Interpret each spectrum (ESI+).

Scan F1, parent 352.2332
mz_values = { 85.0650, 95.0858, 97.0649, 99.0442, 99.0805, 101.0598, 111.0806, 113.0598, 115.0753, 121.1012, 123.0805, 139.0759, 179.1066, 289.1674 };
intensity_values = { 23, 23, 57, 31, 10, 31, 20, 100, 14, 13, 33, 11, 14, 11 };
assignment = ["C5H9O+", "C7H11+", "C6H9O+", "C5H7O2+", "C6H11O+", "C5H9O2+", "C7H11O+", "C6H9O2+", "C6H11O2+", "", "", "C8H11O2+", "C11H15O2+", ""]
Annotation: Likely formula C16H30O7 ([M+NH4]+, ion C16H34NO7+). Eluted at 5.2 min.

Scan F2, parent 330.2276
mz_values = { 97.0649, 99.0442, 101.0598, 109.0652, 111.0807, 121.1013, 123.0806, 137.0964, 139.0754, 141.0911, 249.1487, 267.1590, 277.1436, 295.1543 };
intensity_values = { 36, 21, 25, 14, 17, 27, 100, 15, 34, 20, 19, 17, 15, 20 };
assignment = ["C6H9O+", "C5H7O2+", "C5H9O2+", "C7H9O+", "C7H11O+", "", "", "", "C8H11O2+", "C8H13O2+", "C15H21O3+", "C15H23O4+", "", ""]
Annotation: Likely formula C17H28O5 ([M+NH4]+, ion C17H32NO5+). Eluted at 5.2 min.

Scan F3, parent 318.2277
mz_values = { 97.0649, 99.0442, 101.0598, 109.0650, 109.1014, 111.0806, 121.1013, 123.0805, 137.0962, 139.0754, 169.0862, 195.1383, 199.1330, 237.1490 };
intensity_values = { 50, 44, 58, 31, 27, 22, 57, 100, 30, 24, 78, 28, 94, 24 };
assignment = ["C6H9O+", "C5H7O2+", "C5H9O2+", "C7H9O+", "C8H13+", "C7H11O+", "", "", "", "C8H11O2+", "C9H13O3+", "", "C11H19O3+", "C14H21O3+"]
Annotation: Ion formula probably C16H32NO5+. Eluted at 4.6 min.

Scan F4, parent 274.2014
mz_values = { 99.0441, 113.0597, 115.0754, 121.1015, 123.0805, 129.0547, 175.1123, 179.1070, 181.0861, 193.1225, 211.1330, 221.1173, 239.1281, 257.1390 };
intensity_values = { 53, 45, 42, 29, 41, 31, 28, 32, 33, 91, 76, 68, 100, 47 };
assignment = ["C5H7O2+", "C6H9O2+", "C6H11O2+", "", "", "C6H9O3+", "C12H15O+", "C11H15O2+", "", "C12H17O2+", "C12H19O3+", "", "", ""]
Annotation: Ion formula probably C14H28NO4+. Eluted at 5.2 min.

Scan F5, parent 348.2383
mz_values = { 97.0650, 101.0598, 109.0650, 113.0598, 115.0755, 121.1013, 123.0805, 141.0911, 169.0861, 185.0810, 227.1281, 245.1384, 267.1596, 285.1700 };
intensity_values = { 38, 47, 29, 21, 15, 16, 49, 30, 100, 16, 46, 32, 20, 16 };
assignment = ["C6H9O+", "C5H9O2+", "C7H9O+", "C6H9O2+", "C6H11O2+", "", "", "C8H13O2+", "C9H13O3+", "C9H13O4+", "", "C12H21O5+", "C15H23O4+", "C15H25O5+"]
Annotation: Likely formula C17H30O6 ([M+NH4]+, ion C17H34NO6+). Eluted at 4.4 min.

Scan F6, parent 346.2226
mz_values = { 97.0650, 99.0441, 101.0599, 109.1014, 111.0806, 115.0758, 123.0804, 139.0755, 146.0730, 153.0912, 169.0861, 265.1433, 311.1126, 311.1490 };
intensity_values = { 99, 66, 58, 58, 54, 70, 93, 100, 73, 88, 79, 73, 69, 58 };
assignment = ["C6H9O+", "C5H7O2+", "C5H9O2+", "C8H13+", "C7H11O+", "C6H11O2+", "", "C8H11O2+", "C10H10O+•", "C9H13O2+", "C9H13O3+", "C15H21O4+", "", ""]
Annotation: Likely formula C17H28O6 ([M+NH4]+, ion C17H32NO6+). Eluted at 4.2 min.

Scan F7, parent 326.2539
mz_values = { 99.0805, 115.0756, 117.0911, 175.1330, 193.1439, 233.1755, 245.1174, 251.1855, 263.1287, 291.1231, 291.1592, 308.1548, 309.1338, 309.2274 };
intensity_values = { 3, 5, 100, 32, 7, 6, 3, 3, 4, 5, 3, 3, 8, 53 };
assignment = ["", "C6H11O2+", "C6H13O2+", "C9H19O3+", "C9H21O4+", "C12H25O4+", "", "", "", "", "", "", "", "C15H33O6+"]
Annotation: [M+NH4]+ of C15H32O6; a weak lead is PPG (5), CC(O)COC(C)COC(C)COC(C)COC(C)CO or something close to it. Eluted at 5.4 min.
Structure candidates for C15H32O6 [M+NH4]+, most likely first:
- PPG (5), CC(O)COC(C)COC(C)COC(C)COC(C)CO (0.32)
- OCCCOCCCOCCCOCCCOCCCO (0.22)
- CC(O)COCC(C)OCC(C)OCC(C)OCC(C)O (in silico) (0.06)
- CC(O)COC(C)COCC(C)OCC(C)OCC(C)O (0.04)
- CC(O)COCC(C)OC(C)COCC(C)OC(C)CO (0.03)
- none of these (0.33)

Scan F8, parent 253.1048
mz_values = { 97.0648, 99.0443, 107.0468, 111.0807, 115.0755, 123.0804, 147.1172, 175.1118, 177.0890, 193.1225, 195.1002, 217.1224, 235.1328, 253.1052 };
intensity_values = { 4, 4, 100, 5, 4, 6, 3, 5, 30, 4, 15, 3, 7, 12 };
assignment = ["C6H9O+", "", "C5H8NaO+", "C7H11O+", "C6H11O2+", "", "", "", "C9H14NaO2+", "", "C9H16NaO3+", "", "", "C11H18NaO5+ precursor"]
Annotation: Likely formula C11H18O5 ([M+Na]+, ion C11H18NaO5+). Another ion of the same compound would help confirm this. Eluted at 4.7 min.

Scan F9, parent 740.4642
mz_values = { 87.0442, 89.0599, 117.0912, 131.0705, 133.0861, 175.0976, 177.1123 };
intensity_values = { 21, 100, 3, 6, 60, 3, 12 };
assignment = ["C4H7O2+", "C4H9O2+ from *CCOCCO", "", "C6H11O3+", "", "", "C8H17O4+ from *CCOCCOCCOCCO"]
Annotation: [M+NH4]+ of C32H66O17, probably HO-PEG16-OH, OCCOCCOCCOCCOCCOCCOCCOCCOCCOCCOCCOCCOCCOCCOCCOCCO. Eluted at 4.8 min.
Structure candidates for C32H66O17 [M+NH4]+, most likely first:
- HO-PEG16-OH, OCCOCCOCCOCCOCCOCCOCCOCCOCCOCCOCCOCCOCCOCCOCCOCCO (0.84)
- none of these (0.16)

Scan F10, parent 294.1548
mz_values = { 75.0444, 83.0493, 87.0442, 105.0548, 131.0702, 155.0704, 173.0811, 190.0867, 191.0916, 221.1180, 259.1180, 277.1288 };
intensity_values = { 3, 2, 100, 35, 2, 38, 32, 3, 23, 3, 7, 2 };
assignment = ["", "", "C4H7O2+", "C4H9O3+", "", "C8H11O3+", "C8H13O4+", "", "C8H15O5+", "", "C12H19O6+", ""]
Annotation: [M+NH4]+ of C12H20O7; best candidate, uncertain: 3R-[3R-(3R-Hydroxybutyryloxy)-butyryloxy)buteric acid, CC(O)CC(=O)OC(C)CC(=O)OC(C)CC(=O)O. Eluted at 4.9 min.
Structure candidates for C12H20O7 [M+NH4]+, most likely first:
- 3R-[3R-(3R-Hydroxybutyryloxy)-butyryloxy)buteric acid, CC(O)CC(=O)OC(C)CC(=O)OC(C)CC(=O)O (0.70)
- none of these (0.30)

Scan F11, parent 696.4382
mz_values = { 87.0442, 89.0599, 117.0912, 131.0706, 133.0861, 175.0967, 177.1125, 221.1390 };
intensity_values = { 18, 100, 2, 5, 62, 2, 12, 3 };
assignment = ["C4H7O2+", "C4H9O2+ from *CCOCCO", "", "C6H11O3+", "", "", "C8H17O4+ from *CCOCCOCCOCCO", ""]
Annotation: [M+NH4]+ of C30H62O16, probably HO-PEG15-OH, OCCOCCOCCOCCOCCOCCOCCOCCOCCOCCOCCOCCOCCOCCOCCO. Eluted at 4.7 min.
Structure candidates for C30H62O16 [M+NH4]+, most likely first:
- HO-PEG15-OH, OCCOCCOCCOCCOCCOCCOCCOCCOCCOCCOCCOCCOCCOCCOCCO (0.89)
- none of these (0.11)

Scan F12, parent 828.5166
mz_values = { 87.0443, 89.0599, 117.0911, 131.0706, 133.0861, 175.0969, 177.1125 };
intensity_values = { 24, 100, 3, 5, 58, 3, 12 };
assignment = ["C4H7O2+", "C4H9O2+ from *CCOCCO", "", "C6H11O3+", "", "", "C8H17O4+ from *CCOCCOCCOCCO"]
Annotation: [M+NH4]+ of C36H74O19, probably OCCOCCOCCOCCOCCOCCOCCOCCOCCOCCOCCOCCOCCOCCOCCOCCOCCOCCO. Eluted at 5.0 min.
Structure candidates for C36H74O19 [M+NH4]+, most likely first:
- OCCOCCOCCOCCOCCOCCOCCOCCOCCOCCOCCOCCOCCOCCOCCOCCOCCOCCO (0.70)
- none of these (0.30)

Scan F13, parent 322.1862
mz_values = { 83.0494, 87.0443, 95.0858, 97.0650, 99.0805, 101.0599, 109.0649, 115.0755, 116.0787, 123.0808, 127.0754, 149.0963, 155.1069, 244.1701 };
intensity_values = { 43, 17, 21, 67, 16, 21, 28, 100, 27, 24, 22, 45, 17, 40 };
assignment = ["C5H7O+", "C4H7O2+", "C7H11+", "C6H9O+", "C6H11O+", "C5H9O2+", "C7H9O+", "C6H11O2+", "", "", "C7H11O2+", "C10H13O+", "C9H15O2+", ""]
Annotation: Ion formula probably C14H28NO7+. The call may need more than this one scan. Eluted at 4.8 min.

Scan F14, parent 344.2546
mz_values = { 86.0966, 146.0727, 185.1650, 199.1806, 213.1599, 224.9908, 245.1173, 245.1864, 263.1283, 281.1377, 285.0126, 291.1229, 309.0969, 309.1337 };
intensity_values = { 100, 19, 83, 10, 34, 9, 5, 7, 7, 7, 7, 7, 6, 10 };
assignment = ["C5H12N+", "C10H10O+•", "C10H21N2O+", "C11H23N2O+", "C11H21N2O2+", "", "", "C12H25N2O3+", "", "", "", "", "", ""]
Annotation: [M+H]+ of C17H33N3O4; a weak lead is Val-Leu-Ile, CCC(C)C(NC(=O)C(CC(C)C)NC(=O)C(N)C(C)C)C(=O)O or something close to it. Eluted at 4.2 min.

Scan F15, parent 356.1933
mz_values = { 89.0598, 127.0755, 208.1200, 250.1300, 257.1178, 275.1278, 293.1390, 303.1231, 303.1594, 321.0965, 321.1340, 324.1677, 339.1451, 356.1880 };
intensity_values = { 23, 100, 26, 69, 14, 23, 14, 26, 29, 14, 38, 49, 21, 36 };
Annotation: Mass differences fit CH4O to 324.1677. Fragments with one fitting formula: 127.0755 C7H11O2+, 89.0598 C4H9O2+. Often a marker: 89.0598 (polyethylene glycol unit); isomers are possible. Eluted at 4.4 min.

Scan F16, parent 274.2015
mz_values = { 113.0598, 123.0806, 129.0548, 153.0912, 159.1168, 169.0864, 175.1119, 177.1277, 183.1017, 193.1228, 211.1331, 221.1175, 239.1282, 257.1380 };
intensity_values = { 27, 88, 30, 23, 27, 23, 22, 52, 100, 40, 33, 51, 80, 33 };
assignment = ["C6H9O2+", "", "C6H9O3+", "", "", "", "C12H15O+", "C12H17O+", "", "C12H17O2+", "C12H19O3+", "", "", ""]
Annotation: Likely formula C14H24O4 ([M+NH4]+, ion C14H28NO4+). Eluted at 4.5 min.

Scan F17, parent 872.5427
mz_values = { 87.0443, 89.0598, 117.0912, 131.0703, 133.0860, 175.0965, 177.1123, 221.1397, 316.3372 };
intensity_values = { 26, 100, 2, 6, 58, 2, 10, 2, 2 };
assignment = ["C4H7O2+", "C4H9O2+ from *CCOCCO", "", "C6H11O3+", "", "", "C8H17O4+ from *CCOCCOCCOCCO", "", ""]
Annotation: [M+NH4]+ of C38H78O20, probably OCCOCCOCCOCCOCCOCCOCCOCCOCCOCCOCCOCCOCCOCCOCCOCCOCCOCCOCCO. Eluted at 5.1 min.
Structure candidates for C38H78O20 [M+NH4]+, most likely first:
- OCCOCCOCCOCCOCCOCCOCCOCCOCCOCCOCCOCCOCCOCCOCCOCCOCCOCCOCCO (0.73)
- none of these (0.27)

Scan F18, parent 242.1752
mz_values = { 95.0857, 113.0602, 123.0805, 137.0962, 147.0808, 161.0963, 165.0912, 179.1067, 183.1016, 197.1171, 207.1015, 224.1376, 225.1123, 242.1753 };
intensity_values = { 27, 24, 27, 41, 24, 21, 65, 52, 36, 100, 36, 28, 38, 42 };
assignment = ["C7H11+", "C6H9O2+", "", "", "C10H11O+", "C11H13O+", "C10H13O2+", "C11H15O2+", "C10H15O3+", "C11H17O3+", "", "", "", "C13H24NO3+ precursor"]
Annotation: Likely formula C13H20O3 ([M+NH4]+, ion C13H24NO3+). Eluted at 4.9 min.

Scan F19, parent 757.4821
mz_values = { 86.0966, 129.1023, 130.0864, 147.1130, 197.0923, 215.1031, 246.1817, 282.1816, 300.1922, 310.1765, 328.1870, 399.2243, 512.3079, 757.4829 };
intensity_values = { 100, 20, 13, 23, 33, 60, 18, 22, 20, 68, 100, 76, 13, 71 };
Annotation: Fragments with one fitting formula: 147.1130 C6H15N2O2+, 130.0864 C6H12NO2+, 129.1023 C6H13N2O+, 86.0966 C5H12N+. Often a marker: 86.0966 (leucine or isoleucine immonium); isomers are possible. Eluted at 4.6 min.

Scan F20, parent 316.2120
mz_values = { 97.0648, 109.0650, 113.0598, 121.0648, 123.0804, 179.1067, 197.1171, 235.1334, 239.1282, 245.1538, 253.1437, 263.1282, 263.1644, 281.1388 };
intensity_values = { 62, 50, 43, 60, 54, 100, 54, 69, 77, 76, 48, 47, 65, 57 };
assignment = ["C6H9O+", "C7H9O+", "C6H9O2+", "C8H9O+", "", "", "C11H17O3+", "C14H19O3+", "C13H19O4+", "C16H21O2+", "C14H21O4+", "", "C16H23O3+", ""]
Annotation: Ion formula probably C16H30NO5+. Eluted at 5.1 min.

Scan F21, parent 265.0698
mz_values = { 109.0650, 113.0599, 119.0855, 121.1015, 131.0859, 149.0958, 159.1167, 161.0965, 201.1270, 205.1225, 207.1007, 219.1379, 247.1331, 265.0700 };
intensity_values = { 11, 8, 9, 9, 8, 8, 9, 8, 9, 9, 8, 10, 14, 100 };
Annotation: Composition C12H10N4NaO2+; not identified further. Another ion of the same compound would help confirm this. Eluted at 5.1 min.

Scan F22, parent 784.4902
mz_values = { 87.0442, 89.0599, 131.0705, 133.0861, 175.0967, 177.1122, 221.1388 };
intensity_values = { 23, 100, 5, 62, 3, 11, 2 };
assignment = ["C4H7O2+", "C4H9O2+ from *CCOCCO", "C6H11O3+", "", "", "C8H17O4+ from *CCOCCOCCOCCO", ""]
Annotation: [M+NH4]+ of C34H70O18, probably HO-PEG17-OH, OCCOCCOCCOCCOCCOCCOCCOCCOCCOCCOCCOCCOCCOCCOCCOCCOCCO. Eluted at 4.9 min.
Structure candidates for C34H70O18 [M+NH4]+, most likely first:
- HO-PEG17-OH, OCCOCCOCCOCCOCCOCCOCCOCCOCCOCCOCCOCCOCCOCCOCCOCCOCCO (0.87)
- none of these (0.13)

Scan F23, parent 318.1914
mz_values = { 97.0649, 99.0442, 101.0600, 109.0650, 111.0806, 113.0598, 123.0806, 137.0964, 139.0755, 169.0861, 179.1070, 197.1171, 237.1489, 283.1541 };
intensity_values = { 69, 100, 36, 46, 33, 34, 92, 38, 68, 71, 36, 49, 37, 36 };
assignment = ["C6H9O+", "C5H7O2+", "C5H9O2+", "C7H9O+", "C7H11O+", "C6H9O2+", "", "", "C8H11O2+", "C9H13O3+", "", "C11H17O3+", "C14H21O3+", "C15H23O5+"]
Annotation: Ion formula probably C15H28NO6+. Eluted at 4.3 min.

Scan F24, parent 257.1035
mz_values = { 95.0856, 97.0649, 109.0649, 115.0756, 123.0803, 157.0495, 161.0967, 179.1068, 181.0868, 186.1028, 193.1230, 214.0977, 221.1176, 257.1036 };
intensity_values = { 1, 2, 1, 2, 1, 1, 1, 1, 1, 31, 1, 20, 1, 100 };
assignment = ["", "C6H9O+", "", "", "", "", "", "", "", "C11H12N3+", "", "C12H12N3O+", "", "C13H13N4O2+ precursor"]
Annotation: [M+H]+ of C13H12N4O2; a weak lead is Lumiflavin, Cc1cc2nc3c(O)nc(=O)nc-3n(C)c2cc1C or something close to it. Eluted at 4.3 min.
Structure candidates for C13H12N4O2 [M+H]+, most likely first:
- Lumiflavin, Cc1cc2nc3c(O)nc(=O)nc-3n(C)c2cc1C (0.42)
- none of these (0.58)

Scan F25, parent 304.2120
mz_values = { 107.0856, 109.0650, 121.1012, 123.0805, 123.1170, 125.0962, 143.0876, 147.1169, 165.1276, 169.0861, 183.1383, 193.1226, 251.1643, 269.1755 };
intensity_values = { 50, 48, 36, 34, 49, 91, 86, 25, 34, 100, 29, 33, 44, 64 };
assignment = ["C8H11+", "C7H9O+", "", "", "C9H15+", "C8H13O+", "", "C11H15+", "C11H17O+", "", "C11H19O2+", "C12H17O2+", "C15H23O3+", "C15H25O4+"]
Annotation: Ion formula probably C15H30NO5+. Another ion of the same compound would help confirm this. Eluted at 5.4 min.

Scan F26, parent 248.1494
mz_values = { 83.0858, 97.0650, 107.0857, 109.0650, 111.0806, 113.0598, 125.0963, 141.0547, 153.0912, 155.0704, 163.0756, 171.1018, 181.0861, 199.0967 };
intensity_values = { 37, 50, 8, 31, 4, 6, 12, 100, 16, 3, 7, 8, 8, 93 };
assignment = ["C6H11+", "C6H9O+", "C8H11+", "C7H9O+", "C7H11O+", "C6H9O2+", "C8H13O+", "", "C9H13O2+", "", "C10H11O2+", "C9H15O3+", "C10H13O3+", "C10H15O4+"]
Annotation: Likely formula C11H18O5 ([M+NH4]+, ion C11H22NO5+). Eluted at 4.6 min.

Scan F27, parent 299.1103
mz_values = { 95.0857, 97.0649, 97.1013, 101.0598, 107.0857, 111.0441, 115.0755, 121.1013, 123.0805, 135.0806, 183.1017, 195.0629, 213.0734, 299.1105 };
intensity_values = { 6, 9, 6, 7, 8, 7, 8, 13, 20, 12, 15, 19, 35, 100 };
assignment = ["C7H11+", "C6H9O+", "C7H13+", "C5H9O2+", "C8H11+", "C6H7O2+", "C6H11O2+", "", "", "C9H11O+", "C10H15O3+", "C8H12NaO4+", "C8H14NaO5+", "C12H20NaO7+ precursor"]
Annotation: Ion formula probably C12H20NaO7+. Eluted at 4.9 min.

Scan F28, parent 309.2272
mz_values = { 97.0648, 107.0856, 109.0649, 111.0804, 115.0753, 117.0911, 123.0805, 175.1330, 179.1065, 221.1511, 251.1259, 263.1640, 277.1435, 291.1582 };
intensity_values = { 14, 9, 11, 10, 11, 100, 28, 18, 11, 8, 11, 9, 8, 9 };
assignment = ["C6H9O+", "C8H11+", "C7H9O+", "C7H11O+", "C6H11O2+", "C6H13O2+", "", "C9H19O3+", "", "", "", "", "", ""]
Annotation: Ion formula probably C15H33O6+. Eluted at 5.3 min.
Structure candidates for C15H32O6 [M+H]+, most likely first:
- PPG (5), CC(O)COC(C)COC(C)COC(C)COC(C)CO (0.13)
- none of these (0.87)

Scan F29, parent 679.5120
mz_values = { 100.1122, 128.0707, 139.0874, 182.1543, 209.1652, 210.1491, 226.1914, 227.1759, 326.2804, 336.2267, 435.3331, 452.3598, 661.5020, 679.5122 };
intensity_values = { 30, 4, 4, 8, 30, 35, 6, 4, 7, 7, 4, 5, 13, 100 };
assignment = ["C6H14N+", "C6H10NO2+", "C7H11N2O+", "C11H20NO+", "C12H21N2O+", "C12H20NO2+", "C12H24N3O+", "C12H23N2O2+", "C18H36N3O2+", "", "C24H43N4O3+", "C24H46N5O3+", "C36H65N6O5+", "C36H67N6O6+ precursor"]
Annotation: [M+H]+ of C36H66N6O6; a weak lead is O=C1CCCCC(=O)NCCCCCCNC(=O)CCCCC(=O)NCCCCCCNC(=O)CCCCC(=O)NCCCCCCN1 or something close to it. Eluted at 5.3 min.
Structure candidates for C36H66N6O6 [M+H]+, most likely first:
- O=C1CCCCC(=O)NCCCCCCNC(=O)CCCCC(=O)NCCCCCCNC(=O)CCCCC(=O)NCCCCCCN1 (0.35)
- none of these (0.65)

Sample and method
Source: Pseudo-nitzschia cuspidata
Mass spectrometer: Q Exactive
Treatment: jasmonic acid
Method: Q Exactive
Dataset: 220420 PcuspJA EnvMetabOrbi
